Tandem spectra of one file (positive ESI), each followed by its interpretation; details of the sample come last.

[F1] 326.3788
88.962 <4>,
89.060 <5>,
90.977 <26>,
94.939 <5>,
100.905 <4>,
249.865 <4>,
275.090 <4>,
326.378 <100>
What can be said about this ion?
Ion formula probably C22H48N+. Eluted at 540 s.

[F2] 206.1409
56.050 <12> (C3H6N+),
83.061 <10> (C4H7N2+),
95.060 <21> (C5H7N2+),
97.076 <16> (C5H9N2+),
109.077 <14> (C6H9N2+),
110.072 <13> (C5H8N3+),
112.087 <12> (C5H10N3+),
115.964 <17>,
122.072 <22> (C6H8N3+),
123.092 <12> (C7H11N2+),
124.087 <21> (C6H10N3+),
137.083 <100> (C6H9N4+),
148.087 <17> (C8H10N3+),
161.082 <27> (C8H9N4+),
163.098 <15> (C8H11N4+),
164.093 <22> (C7H10N5+),
164.119 <10> (C9H14N3+),
165.078 <18>,
165.114 <22> (C8H13N4+),
179.093 <51>,
189.114 <22> (C10H13N4+),
206.140 <34> (precursor)
Which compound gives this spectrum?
Ion formula probably C10H16N5+. Eluted at 541 s.

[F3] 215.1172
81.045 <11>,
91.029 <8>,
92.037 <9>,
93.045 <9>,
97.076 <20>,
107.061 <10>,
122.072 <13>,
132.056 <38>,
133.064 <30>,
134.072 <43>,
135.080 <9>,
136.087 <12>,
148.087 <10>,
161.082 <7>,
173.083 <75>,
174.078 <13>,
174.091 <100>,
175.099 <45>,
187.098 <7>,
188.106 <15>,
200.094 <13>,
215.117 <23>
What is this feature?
Mass differences fit HCN to 188.106. Low-mass fragments fit 174.078 C8H8N5+, 173.083 C9H9N4+, 161.082 C8H9N4+, 148.087 C8H10N3+, 107.061 C6H7N2+, 97.076 C5H9N2+, 93.045 C5H5N2+, 91.029 C5H3N2+, 81.045 C4H5N2+. Eluted at 541 s.

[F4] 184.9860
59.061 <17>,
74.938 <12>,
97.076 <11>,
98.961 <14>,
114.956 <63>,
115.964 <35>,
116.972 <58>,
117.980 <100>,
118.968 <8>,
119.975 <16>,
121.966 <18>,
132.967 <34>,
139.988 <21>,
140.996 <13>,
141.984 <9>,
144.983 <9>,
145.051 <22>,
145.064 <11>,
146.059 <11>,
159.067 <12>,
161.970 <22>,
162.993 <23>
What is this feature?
Likely inorganic or metal-containing ion. Eluted at 543 s.

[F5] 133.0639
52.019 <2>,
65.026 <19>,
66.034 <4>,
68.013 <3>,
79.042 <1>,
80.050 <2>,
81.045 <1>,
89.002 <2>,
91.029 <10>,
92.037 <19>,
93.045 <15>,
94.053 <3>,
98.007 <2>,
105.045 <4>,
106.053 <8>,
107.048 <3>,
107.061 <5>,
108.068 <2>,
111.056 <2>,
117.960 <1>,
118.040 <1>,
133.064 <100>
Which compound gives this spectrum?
Mass differences fit HCN to 106.053. Low-mass fragments fit 118.040 C6H4N3+, 105.045 C6H5N2+, 93.045 C5H5N2+, 91.029 C5H3N2+, 66.034 C4H4N+. Eluted at 543 s.

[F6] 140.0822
56.050 <9> (C3H6N+),
57.045 <5> (C2H5N2+),
58.029 <8> (C2H4NO+),
58.066 <9> (C3H8N+),
59.061 <5> (C2H7N2+),
70.066 <6> (C4H8N+),
71.061 <7> (C3H7N2+),
81.045 <8> (C4H5N2+),
82.065 <11> (C5H8N+),
95.060 <37> (C5H7N2+),
97.076 <12> (C5H9N2+),
98.071 <100> (C4H8N3+),
98.097 <5>,
99.055 <14> (C4H7N2O+),
99.075 <5>,
99.092 <15>,
100.051 <10> (C3H6N3O+),
108.068 <8>,
116.972 <9>,
122.072 <44> (C6H8N3+),
123.092 <17>,
140.082 <37> (precursor)
Which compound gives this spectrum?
Ion C6H10N3O+, likely [M+H]+ of C6H9N3O; structure open. Eluted at 544 s.

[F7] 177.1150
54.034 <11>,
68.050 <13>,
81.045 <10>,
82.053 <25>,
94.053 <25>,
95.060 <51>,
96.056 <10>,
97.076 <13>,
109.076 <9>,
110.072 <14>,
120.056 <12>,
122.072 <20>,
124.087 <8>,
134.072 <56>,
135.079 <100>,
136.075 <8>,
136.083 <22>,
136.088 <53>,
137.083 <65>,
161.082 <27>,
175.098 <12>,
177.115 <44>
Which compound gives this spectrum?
Low-mass fragments fit 161.082 C8H9N4+, 137.083 C6H9N4+, 134.072 C7H8N3+, 124.087 C6H10N3+, 122.072 C6H8N3+, 120.056 C6H6N3+, 110.072 C5H8N3+, 109.076 C6H9N2+, 97.076 C5H9N2+, 96.056 C4H6N3+, 95.060 C5H7N2+, 81.045 C4H5N2+, 68.050 C4H6N+, 54.034 C3H4N+. Eluted at 545 s.

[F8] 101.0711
56.050 <6> (C3H6N+),
58.029 <2>,
58.066 <16> (C3H8N+),
59.061 <100> (C2H7N2+),
60.045 <16> (C2H6NO+),
60.064 <2>,
72.081 <4>,
74.097 <11>,
83.061 <1>,
83.069 <2>,
84.081 <9>,
101.071 <8> (precursor)
Best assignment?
Ion C4H9N2O+, likely [M+H]+ of C4H8N2O; structure open. Eluted at 546 s.

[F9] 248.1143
68.050 <2>,
81.070 <4> (C6H9+),
91.891 <2>,
95.061 <5> (C5H7N2+),
109.076 <2>,
110.072 <2>,
120.056 <4> (C6H6N3+),
124.087 <4> (C6H10N3+),
137.083 <54> (C6H9N4+),
138.086 <4>,
161.082 <100> (C8H9N4+),
162.086 <10>,
165.078 <7> (C7H9N4O+),
167.994 <3>,
179.093 <74> (C8H11N4O+),
180.097 <6>,
202.109 <8> (C10H12N5+),
205.121 <3>,
207.088 <7> (C9H11N4O2+),
220.120 <26> (C10H14N5O+),
221.123 <4>,
232.156 <2>
What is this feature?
Ion formula probably C11H14N5O2+. Eluted at 548 s.

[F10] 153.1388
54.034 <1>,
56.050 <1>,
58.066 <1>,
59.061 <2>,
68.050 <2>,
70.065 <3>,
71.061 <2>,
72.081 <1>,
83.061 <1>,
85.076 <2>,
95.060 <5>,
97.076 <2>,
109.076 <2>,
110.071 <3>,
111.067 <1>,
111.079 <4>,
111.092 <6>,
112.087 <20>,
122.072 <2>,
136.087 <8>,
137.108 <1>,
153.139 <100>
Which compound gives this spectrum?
The ion is C9H17N2+. Eluted at 548 s.

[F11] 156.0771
56.050 <4> (C3H6N+),
58.066 <4> (C3H8N+),
69.045 <46> (C3H5N2+),
70.065 <9> (C4H8N+),
72.081 <8> (C4H10N+),
85.076 <5> (C4H9N2+),
86.060 <4> (C4H8NO+),
87.092 <5>,
97.065 <5>,
97.076 <19> (C5H9N2+),
98.097 <5>,
99.092 <4>,
105.073 <5>,
109.076 <5>,
110.072 <100> (C5H8N3+),
111.075 <4>,
111.092 <14>,
112.087 <8> (C5H10N3+),
114.066 <4> (C4H8N3O+),
114.103 <18>,
138.103 <18>,
139.123 <4>
What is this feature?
Tentatively histidine, NC(Cc1c[nH]cn1)C(=O)O (C6H9N3O2, [M+H]+). Eluted at 548 s.
Ranked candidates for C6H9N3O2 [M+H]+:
  histidine, NC(Cc1c[nH]cn1)C(=O)O (0.63)
  something else (0.37)

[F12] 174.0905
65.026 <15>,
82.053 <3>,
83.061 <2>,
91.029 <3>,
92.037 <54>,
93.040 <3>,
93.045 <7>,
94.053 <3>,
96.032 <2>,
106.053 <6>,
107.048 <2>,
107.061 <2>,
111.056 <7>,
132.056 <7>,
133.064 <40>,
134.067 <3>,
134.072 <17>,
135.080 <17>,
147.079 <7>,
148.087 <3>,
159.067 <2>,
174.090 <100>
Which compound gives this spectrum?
Mass differences fit HCN to 147.079. Low-mass fragments fit 134.072 C7H8N3+, 132.056 C7H6N3+. Eluted at 550 s.

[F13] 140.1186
56.050 <11> (C3H6N+),
58.029 <9>,
58.066 <11> (C3H8N+),
59.061 <7> (C2H7N2+),
70.065 <6> (C4H8N+),
71.061 <9> (C3H7N2+),
81.045 <10> (C4H5N2+),
82.065 <13> (C5H8N+),
95.060 <38> (C5H7N2+),
97.076 <16> (C5H9N2+),
98.071 <100> (C4H8N3+),
99.055 <17>,
99.092 <16> (C5H11N2+),
100.051 <11>,
108.068 <10>,
111.092 <6> (C6H11N2+),
113.071 <6>,
116.972 <11>,
122.072 <46>,
123.075 <6>,
123.092 <19> (C7H11N2+),
140.119 <35> (precursor)
Best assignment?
Ion C7H14N3+, likely [M+H]+ of C7H13N3; structure open. Eluted at 551 s.

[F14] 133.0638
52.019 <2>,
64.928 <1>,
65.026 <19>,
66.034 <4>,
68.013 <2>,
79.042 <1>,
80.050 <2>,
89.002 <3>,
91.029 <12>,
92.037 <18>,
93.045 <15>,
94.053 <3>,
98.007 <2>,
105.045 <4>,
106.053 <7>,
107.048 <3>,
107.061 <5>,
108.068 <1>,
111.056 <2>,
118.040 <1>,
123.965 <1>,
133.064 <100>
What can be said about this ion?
Mass differences fit HCN to 106.053. Low-mass fragments fit 118.040 C6H4N3+, 105.045 C6H5N2+, 93.045 C5H5N2+, 91.029 C5H3N2+, 66.034 C4H4N+. Eluted at 553 s.

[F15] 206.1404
83.061 <8> (C4H7N2+),
95.061 <22> (C5H7N2+),
97.076 <8> (C5H9N2+),
98.071 <8> (C4H8N3+),
109.076 <9> (C6H9N2+),
110.072 <12> (C5H8N3+),
112.087 <13> (C5H10N3+),
115.964 <18>,
122.071 <10> (C6H8N3+),
123.092 <10> (C7H11N2+),
124.087 <16> (C6H10N3+),
137.083 <100> (C6H9N4+),
148.087 <14> (C8H10N3+),
149.082 <8> (C7H9N4+),
161.082 <27> (C8H9N4+),
163.098 <13> (C8H11N4+),
164.093 <20> (C7H10N5+),
165.077 <19>,
165.114 <20> (C8H13N4+),
179.093 <41>,
189.114 <13> (C10H13N4+),
206.140 <20> (precursor)
Annotation?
Ion formula probably C10H16N5+. Eluted at 553 s.

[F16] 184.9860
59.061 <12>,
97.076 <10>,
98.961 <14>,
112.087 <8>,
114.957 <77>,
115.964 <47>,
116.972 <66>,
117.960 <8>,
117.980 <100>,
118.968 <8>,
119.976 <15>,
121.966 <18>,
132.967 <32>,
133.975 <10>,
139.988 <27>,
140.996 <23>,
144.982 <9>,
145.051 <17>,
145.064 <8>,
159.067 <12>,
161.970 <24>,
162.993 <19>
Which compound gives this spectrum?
Likely inorganic or metal-containing ion. Eluted at 554 s.

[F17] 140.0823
56.050 <9> (C3H6N+),
58.029 <8> (C2H4NO+),
58.066 <10> (C3H8N+),
59.061 <7> (C2H7N2+),
71.061 <9> (C3H7N2+),
81.045 <7> (C4H5N2+),
82.065 <12> (C5H8N+),
83.061 <6> (C4H7N2+),
95.060 <40> (C5H7N2+),
97.076 <17> (C5H9N2+),
98.071 <100> (C4H8N3+),
98.097 <6>,
99.055 <16> (C4H7N2O+),
99.075 <6>,
99.092 <17>,
100.051 <10> (C3H6N3O+),
108.068 <9>,
113.071 <6> (C5H9N2O+),
116.972 <12>,
122.072 <46> (C6H8N3+),
123.092 <21>,
140.082 <34> (precursor)
Annotation?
Ion C6H10N3O+, likely [M+H]+ of C6H9N3O; structure open. Eluted at 555 s.

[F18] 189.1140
66.034 <10> (C4H4N+),
67.029 <79> (C3H3N2+),
80.050 <8> (C5H6N+),
85.040 <8>,
106.053 <3>,
106.905 <2>,
107.061 <58> (C6H7N2+),
108.056 <6> (C5H6N3+),
108.064 <4>,
122.072 <3>,
124.087 <7> (C6H10N3+),
132.056 <2>,
147.067 <6> (C7H7N4+),
147.079 <4>,
148.087 <59> (C8H10N3+),
148.996 <6>,
149.082 <100> (C7H9N4+),
150.085 <3>,
163.098 <2>,
167.007 <7>,
173.083 <5> (C9H9N4+),
189.114 <21> (precursor)
Annotation?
Ion formula probably C10H13N4+. Eluted at 556 s.

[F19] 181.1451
59.061 <29> (C2H7N2+),
70.066 <29> (C4H8N+),
95.060 <31> (C5H7N2+),
97.076 <64> (C5H9N2+),
98.071 <27> (C4H8N3+),
110.071 <31> (C5H8N3+),
111.092 <32> (C6H11N2+),
112.087 <53> (C5H10N3+),
113.964 <100>,
116.972 <75>,
122.072 <36> (C6H8N3+),
123.081 <32>,
123.092 <44> (C7H11N2+),
124.087 <30> (C6H10N3+),
136.087 <42> (C7H10N3+),
138.103 <47> (C7H12N3+),
139.062 <37>,
139.098 <75> (C6H11N4+),
139.988 <71>,
141.959 <29>,
164.118 <43> (C9H14N3+),
181.145 <63> (precursor)
Identity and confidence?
The ion is C9H17N4+. A better scan would help confirm this. Eluted at 556 s.

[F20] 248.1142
74.898 <1>,
81.070 <2>,
95.061 <6> (C5H7N2+),
97.076 <2>,
120.056 <5> (C6H6N3+),
122.071 <1>,
124.087 <3>,
137.083 <56> (C6H9N4+),
138.086 <3>,
161.082 <100> (C8H9N4+),
162.086 <9>,
165.078 <10> (C7H9N4O+),
167.994 <2>,
175.851 <1>,
179.093 <73> (C8H11N4O+),
180.097 <5>,
202.110 <7> (C10H12N5+),
205.120 <2>,
207.088 <10> (C9H11N4O2+),
220.120 <26> (C10H14N5O+),
221.123 <3>,
224.230 <1>
Identity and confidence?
Ion formula probably C11H14N5O2+. Eluted at 558 s.

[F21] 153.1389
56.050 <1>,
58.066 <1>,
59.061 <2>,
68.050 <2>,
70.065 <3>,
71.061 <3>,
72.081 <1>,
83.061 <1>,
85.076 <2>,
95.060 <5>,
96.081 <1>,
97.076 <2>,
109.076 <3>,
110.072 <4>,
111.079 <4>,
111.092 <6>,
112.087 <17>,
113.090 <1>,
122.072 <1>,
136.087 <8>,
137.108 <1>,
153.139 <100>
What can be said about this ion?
Ion formula probably C9H17N2+. Eluted at 559 s.

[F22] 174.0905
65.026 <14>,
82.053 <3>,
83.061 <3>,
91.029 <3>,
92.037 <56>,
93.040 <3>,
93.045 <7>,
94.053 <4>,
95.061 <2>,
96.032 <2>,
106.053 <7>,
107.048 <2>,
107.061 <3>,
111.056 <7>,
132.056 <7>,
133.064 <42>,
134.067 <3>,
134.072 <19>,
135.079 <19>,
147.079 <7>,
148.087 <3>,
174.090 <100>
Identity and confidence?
Mass differences fit HCN to 147.079. Low-mass fragments fit 134.072 C7H8N3+, 132.056 C7H6N3+, 107.061 C6H7N2+. Eluted at 560 s.

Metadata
Organism or sample type: Rattus norvegicus
Instrument: Q Exactive
Run details: sex: male
Data set: Nicotine Feeding Response Metabolomics
Keywords: nicotine, untargetted metabolomics
